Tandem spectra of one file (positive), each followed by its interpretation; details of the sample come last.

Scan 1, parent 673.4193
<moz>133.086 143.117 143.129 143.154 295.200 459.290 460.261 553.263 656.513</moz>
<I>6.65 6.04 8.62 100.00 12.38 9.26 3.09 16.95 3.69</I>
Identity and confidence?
Small ions: 143.154 C8H19N2+, 143.129 C6H15N4+. No confident formula. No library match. Eluted at 129 s.

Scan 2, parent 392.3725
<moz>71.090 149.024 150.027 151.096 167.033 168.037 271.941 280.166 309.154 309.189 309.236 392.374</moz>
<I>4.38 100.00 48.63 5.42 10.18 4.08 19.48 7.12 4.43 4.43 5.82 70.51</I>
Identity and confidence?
Tentative composition C22H50NO4+. This spectrum alone may not be enough to confirm it. Eluted at 161 s.

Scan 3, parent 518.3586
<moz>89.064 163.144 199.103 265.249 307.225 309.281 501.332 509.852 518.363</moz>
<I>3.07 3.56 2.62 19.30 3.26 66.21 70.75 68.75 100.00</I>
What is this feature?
Precursor loses NH3 to 501.332. Small ions: 163.144 C7H19N2O2+. No confident formula. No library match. Eluted at 119 s.

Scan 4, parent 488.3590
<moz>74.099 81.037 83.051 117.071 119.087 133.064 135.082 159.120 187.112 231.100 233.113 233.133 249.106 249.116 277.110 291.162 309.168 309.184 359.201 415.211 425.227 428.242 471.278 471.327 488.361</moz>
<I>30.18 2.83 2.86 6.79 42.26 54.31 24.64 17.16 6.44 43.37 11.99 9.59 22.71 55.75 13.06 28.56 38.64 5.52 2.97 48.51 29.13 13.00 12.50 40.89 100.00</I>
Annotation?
Small ions: 119.087 C9H11+, 117.071 C9H9+. No confident formula. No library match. Eluted at 70 s.

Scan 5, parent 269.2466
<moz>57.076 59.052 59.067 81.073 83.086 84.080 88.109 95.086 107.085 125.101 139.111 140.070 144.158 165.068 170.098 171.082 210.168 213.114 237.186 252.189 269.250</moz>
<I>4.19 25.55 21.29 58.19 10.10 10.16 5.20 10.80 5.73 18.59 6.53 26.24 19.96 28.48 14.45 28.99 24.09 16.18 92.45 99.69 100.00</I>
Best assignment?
Small ions: 95.086 C7H11+, 83.086 C6H11+. No confident formula. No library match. Eluted at 89 s.

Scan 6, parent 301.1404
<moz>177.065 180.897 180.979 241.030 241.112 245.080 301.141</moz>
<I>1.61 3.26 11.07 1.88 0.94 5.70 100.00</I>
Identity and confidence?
C16H22NaO4+; most likely C16H22O4 as [M+Na]+. No structure assigned. Eluted at 66 s.

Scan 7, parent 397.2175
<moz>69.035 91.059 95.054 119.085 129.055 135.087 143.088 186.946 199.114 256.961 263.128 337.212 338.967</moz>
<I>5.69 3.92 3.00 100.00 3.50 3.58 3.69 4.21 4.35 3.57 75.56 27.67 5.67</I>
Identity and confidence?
Small ions: 119.085 C9H11+. Ranked ion formulas (unconfirmed): C16H33N2O9+ 0.18. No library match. Eluted at 59 s.

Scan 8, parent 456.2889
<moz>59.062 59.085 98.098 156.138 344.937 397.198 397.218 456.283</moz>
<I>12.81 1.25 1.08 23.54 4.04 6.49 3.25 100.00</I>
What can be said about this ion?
Precursor loses C3H9N to 397.218. Small ions: 59.085 C4H11+. No confident formula. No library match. Eluted at 68 s.

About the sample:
Organism or sample type: Homo sapiens
This injection: treatment: vehicle control (untreated); material: white adipose tissue; method: positive ion mode
Title: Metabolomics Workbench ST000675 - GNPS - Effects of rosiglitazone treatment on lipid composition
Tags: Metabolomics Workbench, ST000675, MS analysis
